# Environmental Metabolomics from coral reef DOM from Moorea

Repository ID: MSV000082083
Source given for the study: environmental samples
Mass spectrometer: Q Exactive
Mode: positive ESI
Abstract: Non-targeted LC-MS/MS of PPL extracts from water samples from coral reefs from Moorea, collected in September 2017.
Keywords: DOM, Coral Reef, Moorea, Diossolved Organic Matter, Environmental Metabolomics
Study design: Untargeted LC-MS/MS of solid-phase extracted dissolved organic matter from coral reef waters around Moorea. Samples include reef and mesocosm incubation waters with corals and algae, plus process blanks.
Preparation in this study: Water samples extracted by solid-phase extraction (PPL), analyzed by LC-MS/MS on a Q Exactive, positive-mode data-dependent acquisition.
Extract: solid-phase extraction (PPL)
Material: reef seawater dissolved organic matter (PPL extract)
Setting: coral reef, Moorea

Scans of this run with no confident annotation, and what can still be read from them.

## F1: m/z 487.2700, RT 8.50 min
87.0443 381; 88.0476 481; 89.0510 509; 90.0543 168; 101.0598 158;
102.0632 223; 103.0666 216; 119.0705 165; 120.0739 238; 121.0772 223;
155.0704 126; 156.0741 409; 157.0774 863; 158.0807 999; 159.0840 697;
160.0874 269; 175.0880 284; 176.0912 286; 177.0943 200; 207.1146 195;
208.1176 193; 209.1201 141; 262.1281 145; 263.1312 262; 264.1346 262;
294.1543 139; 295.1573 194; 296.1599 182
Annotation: Small ions: 155.0704 C8H11O3+, 119.0705 C5H11O3+, 101.0598 C5H9O2+, 87.0443 C4H7O2+. Formula: undetermined. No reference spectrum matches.

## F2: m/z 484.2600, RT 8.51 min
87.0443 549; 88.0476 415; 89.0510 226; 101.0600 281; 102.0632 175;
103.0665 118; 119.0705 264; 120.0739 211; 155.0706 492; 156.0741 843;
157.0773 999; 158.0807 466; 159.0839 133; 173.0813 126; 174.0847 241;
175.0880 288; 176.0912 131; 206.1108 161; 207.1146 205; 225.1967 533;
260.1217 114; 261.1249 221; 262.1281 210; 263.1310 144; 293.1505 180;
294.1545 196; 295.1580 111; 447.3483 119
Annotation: Small ions: 173.0813 C8H13O4+, 155.0706 C8H11O3+, 119.0705 C5H11O3+, 101.0600 C5H9O2+, 87.0443 C4H7O2+. Formula: undetermined. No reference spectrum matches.

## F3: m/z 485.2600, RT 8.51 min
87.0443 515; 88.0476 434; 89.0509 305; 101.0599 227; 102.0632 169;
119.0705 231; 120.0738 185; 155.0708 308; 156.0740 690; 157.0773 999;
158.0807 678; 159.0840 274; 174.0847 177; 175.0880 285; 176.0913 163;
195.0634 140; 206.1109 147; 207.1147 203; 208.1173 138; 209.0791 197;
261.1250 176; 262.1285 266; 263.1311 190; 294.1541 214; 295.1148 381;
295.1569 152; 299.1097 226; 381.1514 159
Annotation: Small ions: 155.0708 C8H11O3+, 119.0705 C5H11O3+, 101.0599 C5H9O2+, 87.0443 C4H7O2+. Formula: undetermined. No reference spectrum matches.
